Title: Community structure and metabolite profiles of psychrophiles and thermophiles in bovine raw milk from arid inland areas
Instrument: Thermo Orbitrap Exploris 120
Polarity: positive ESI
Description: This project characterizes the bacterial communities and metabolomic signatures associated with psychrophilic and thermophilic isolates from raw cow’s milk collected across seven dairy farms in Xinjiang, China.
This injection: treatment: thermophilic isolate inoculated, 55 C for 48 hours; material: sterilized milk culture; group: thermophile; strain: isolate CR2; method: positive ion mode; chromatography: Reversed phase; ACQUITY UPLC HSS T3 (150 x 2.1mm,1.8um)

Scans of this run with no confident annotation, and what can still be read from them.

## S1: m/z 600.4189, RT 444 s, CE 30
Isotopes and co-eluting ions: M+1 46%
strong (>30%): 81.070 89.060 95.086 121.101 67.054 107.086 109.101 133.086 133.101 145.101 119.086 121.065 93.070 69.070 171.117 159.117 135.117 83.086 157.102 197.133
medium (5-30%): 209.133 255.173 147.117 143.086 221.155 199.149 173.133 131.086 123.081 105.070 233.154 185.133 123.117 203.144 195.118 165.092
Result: By mass alone: 173.133 C13H17+, 171.117 C13H15+, 159.117 C12H15+, 157.102 C12H13+, 147.117 C11H15+, 145.101 C11H13+, 143.086 C11H11+, 135.117 C10H15+, 133.101 C10H13+, 133.086 C6H13O3+, 131.086 C10H11+, 123.117 C9H15+, 123.081 C8H11O+, 121.101 C9H13+, 121.065 C8H9O+, 119.086 C9H11+, 109.101 C8H13+, 107.086 C8H11+, 105.070 C8H9+, 95.086 C7H11+, 93.070 C7H9+, 89.060 C4H9O2+, 83.086 C6H11+, 81.070 C6H9+, 69.070 C5H9+, 67.054 C5H7+. Often a marker: 133.086 (polyethylene glycol unit), 89.060 (polyethylene glycol unit); isomers are possible. Formula: undetermined. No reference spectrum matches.

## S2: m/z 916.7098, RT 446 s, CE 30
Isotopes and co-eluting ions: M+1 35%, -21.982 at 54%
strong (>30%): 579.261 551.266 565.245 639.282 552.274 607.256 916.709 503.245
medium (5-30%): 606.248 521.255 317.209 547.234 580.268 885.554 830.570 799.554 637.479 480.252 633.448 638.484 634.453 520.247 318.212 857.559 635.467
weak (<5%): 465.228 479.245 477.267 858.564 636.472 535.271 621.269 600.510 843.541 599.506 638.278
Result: Tentative composition C57H96NaO7+. What was isolated is the M+1 isotope of that ion.

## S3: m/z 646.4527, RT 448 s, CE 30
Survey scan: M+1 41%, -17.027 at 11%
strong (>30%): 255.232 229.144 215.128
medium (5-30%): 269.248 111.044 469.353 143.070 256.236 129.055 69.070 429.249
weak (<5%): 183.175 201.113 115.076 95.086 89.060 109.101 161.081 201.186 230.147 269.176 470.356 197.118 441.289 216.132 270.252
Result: Candidate ion formulas, none certain: C34H64NO10+ 0.81. If right, neutral C34H60O10, [M+NH4]+. Under C34H64NO10+: fragments: 469.353 C27H49O6+, 429.249 C22H37O8+, 269.248 C17H33O2+, 255.232 C16H31O2+, 229.144 C12H21O4+, 215.128 C11H19O4+, 201.113 C10H17O4+, 183.175 C12H23O+, 143.070 C7H11O3+, 129.055 C6H9O3+, 111.044 C6H7O2+, 69.070 C5H9+. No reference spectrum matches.

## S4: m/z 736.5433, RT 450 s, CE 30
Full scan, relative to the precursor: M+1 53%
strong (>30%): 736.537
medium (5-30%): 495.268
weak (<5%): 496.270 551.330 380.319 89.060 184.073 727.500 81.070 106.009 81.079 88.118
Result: By mass alone: 89.060 C4H9O2+, 81.070 C6H9+. Often a marker: 89.060 (polyethylene glycol unit); isomers are possible. Formula: undetermined. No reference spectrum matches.

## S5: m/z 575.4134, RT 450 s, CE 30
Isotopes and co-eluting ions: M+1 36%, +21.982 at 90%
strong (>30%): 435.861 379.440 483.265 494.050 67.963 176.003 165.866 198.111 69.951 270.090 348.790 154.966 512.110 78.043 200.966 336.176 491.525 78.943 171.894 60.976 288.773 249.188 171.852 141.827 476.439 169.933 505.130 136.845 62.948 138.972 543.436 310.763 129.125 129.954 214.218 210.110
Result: The ion is C29H60NaO9+. This ion alone may not settle the call. Much of the strong signal is not assigned to this ion.
